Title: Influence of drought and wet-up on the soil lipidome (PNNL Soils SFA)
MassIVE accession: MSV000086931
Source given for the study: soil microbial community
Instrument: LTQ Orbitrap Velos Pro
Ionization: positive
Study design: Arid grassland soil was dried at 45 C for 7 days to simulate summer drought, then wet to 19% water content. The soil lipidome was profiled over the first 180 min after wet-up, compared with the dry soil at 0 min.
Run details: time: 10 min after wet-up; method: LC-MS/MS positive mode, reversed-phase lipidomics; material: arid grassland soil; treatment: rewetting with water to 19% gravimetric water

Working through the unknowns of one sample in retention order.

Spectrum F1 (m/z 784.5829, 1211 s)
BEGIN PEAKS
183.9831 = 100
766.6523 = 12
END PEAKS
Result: Ion formula probably C44H83NO8P+. Some main peaks are unassigned, so the spectrum may be mixed.

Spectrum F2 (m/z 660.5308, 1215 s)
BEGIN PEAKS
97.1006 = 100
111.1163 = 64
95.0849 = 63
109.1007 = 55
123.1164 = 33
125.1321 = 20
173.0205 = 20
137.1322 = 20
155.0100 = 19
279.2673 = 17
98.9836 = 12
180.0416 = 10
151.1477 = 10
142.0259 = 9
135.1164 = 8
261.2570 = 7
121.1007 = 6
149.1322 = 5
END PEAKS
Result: Fragment formulas: 125.1321 C9H17+, 123.1164 C9H15+, 111.1163 C8H15+, 109.1007 C8H13+, 97.1006 C7H13+, 95.0849 C7H11+. Tentatively the lipid PE O-32:2 (C37H74NO6P, [M+H]+).

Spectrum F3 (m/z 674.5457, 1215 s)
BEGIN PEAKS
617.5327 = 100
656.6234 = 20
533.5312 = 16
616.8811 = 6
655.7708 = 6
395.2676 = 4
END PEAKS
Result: Likely inorganic or metal-containing ion.

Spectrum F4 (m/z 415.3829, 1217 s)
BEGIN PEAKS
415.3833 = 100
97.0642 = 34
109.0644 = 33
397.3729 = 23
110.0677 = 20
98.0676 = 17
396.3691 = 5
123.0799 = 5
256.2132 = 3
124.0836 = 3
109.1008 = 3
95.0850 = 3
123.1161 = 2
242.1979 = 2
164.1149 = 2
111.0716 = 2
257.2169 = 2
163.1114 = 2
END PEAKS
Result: Mass differences fit H2O to 397.3729. Low-mass fragments fit 163.1114 C11H15O+, 123.1161 C9H15+, 109.1008 C8H13+, 109.0644 C7H9O+, 95.0850 C7H11+.

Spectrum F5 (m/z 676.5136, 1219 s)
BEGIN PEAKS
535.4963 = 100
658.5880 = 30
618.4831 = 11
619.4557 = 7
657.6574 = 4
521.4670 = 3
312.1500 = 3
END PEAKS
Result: Likely inorganic or metal-containing ion. This scan alone may not settle the call.

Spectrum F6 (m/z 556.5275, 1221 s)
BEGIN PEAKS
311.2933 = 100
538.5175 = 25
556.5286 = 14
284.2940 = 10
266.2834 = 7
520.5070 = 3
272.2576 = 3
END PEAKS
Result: Mass differences fit H2O to 538.5175. Peaks explained: 538.5175 C34H68NO3+, 311.2933 C20H39O2+. Ion C34H70NO4+, likely [M+H]+ of C34H69NO4; structure open.

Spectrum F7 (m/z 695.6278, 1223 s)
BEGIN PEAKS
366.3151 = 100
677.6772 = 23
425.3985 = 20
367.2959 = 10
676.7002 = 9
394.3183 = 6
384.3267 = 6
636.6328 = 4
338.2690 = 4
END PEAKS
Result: Tentative formulas, best first: C42H83N2O5+ (score 0.73, explains 59%). If C42H83N2O5+: fragments: 425.3985 C27H53O3+, 367.2959 C21H39N2O3+, 366.3151 C26H40N+.

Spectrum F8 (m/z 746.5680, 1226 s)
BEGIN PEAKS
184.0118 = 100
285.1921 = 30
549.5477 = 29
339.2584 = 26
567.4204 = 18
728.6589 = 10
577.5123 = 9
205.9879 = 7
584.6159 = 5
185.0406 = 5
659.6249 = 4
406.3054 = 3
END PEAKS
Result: Ion formula probably C41H81NO8P+. This scan alone may not settle the call.

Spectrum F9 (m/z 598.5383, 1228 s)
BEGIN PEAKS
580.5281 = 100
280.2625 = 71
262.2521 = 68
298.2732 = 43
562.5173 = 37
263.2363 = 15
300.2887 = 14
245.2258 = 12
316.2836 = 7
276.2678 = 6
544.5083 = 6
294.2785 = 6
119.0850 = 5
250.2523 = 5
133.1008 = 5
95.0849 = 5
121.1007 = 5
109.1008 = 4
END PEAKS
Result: Mass differences fit H2O to 580.5281, 2 H2O to 562.5173. Fragments: 580.5281 C36H70NO4+, 280.2625 C18H34NO+, 262.2521 C18H32N+. Tentatively the lipid Cer 36:1;O4 (C36H71NO5, [M+H]+).

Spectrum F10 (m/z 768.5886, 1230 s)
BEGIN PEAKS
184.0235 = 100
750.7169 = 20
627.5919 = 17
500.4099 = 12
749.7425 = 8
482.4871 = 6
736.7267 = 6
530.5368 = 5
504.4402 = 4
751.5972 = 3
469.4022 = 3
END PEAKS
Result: Ion formula probably C44H83NO7P+.

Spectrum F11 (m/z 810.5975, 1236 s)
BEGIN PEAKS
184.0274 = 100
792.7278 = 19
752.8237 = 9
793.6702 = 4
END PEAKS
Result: Ion formula probably C46H85NO8P+. Class: Glycerophospholipids.

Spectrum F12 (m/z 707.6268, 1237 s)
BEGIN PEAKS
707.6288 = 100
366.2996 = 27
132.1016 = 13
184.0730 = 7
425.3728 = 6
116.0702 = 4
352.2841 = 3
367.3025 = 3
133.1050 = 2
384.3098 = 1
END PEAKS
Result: Tentative formulas, best first: C43H83N2O5+ (score 0.73, explains 81%). If C43H83N2O5+: assigned ions: 425.3728 C25H49N2O3+, 366.2996 C22H40NO3+, 132.1016 C6H14NO2+, 116.0702 C5H10NO2+.

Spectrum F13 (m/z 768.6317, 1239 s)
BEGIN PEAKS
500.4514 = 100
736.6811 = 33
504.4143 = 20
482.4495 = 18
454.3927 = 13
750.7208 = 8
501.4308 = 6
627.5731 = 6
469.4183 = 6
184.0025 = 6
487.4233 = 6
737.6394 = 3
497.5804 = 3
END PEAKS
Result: Ion formula probably C45H86NO8+. This scan alone may not settle the call.

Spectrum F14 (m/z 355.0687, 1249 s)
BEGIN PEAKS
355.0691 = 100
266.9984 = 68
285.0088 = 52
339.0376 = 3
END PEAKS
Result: Likely siloxane background ion.

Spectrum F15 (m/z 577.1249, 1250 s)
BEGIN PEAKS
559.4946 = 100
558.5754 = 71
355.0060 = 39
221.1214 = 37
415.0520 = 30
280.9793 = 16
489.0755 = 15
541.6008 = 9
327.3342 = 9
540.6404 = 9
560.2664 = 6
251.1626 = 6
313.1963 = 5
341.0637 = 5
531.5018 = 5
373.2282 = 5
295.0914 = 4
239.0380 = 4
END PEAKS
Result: Likely siloxane background ion. This scan alone may not settle the call.

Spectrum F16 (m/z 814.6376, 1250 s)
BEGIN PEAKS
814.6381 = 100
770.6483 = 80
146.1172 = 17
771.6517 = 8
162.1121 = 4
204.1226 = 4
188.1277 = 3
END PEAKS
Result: Mass differences fit CO2 to 770.6483. Low-mass fragments fit 162.1121 C7H16NO3+, 146.1172 C7H16NO2+.

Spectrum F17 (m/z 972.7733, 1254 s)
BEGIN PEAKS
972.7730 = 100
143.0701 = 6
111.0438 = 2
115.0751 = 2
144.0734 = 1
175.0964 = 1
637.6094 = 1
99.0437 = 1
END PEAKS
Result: Low-mass fragments fit 143.0701 C7H11O3+, 115.0751 C6H11O2+, 111.0438 C6H7O2+, 99.0437 C5H7O2+.

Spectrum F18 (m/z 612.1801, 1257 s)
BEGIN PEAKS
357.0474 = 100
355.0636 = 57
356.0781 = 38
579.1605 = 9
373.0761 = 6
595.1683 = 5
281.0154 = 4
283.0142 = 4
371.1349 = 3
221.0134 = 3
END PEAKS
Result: Likely siloxane background ion. This scan alone may not settle the call.

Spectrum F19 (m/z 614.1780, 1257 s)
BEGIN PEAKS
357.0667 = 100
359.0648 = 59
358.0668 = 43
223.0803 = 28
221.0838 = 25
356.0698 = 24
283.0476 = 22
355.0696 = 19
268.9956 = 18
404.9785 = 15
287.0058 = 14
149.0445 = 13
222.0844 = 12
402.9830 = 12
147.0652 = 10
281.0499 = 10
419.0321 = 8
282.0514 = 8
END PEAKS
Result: Tentative formulas, best first: C29H32N3O10S+ (score 0.08, explains 93%).

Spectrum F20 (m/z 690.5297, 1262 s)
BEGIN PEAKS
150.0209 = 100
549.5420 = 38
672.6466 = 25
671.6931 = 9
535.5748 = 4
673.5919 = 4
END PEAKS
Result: Likely inorganic or metal-containing ion. This scan alone may not settle the call.

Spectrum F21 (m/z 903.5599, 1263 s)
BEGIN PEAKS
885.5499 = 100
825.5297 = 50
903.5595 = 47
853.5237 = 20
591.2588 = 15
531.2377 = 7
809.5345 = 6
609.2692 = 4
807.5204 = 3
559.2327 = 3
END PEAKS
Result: Mass differences fit H2O to 885.5499. Ion C55H75N4O7+, likely [M+H]+ of C55H74N4O7; structure open. Class: Tetrapyrroles and derivatives.

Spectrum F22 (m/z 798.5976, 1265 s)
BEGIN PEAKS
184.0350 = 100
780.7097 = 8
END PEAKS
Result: Ion formula probably C45H85NO8P+.

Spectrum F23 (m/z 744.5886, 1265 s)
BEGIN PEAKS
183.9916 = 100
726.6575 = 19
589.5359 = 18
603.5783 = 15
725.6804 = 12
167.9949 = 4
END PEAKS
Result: Ion formula probably C42H83NO7P+. This scan alone may not settle the call.

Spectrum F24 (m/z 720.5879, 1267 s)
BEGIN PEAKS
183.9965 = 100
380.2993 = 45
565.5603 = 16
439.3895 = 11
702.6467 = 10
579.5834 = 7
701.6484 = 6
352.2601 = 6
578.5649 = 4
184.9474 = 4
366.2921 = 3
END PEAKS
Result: Ion formula probably C40H83NO7P+. This scan alone may not settle the call.

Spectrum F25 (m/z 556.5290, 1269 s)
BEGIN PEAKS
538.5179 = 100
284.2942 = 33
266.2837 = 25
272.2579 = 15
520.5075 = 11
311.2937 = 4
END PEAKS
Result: Mass differences fit H2O to 538.5179, 2 H2O to 520.5075. Likely the lipid Cer 34:0;O3 (C34H69NO4, [M+H]+).
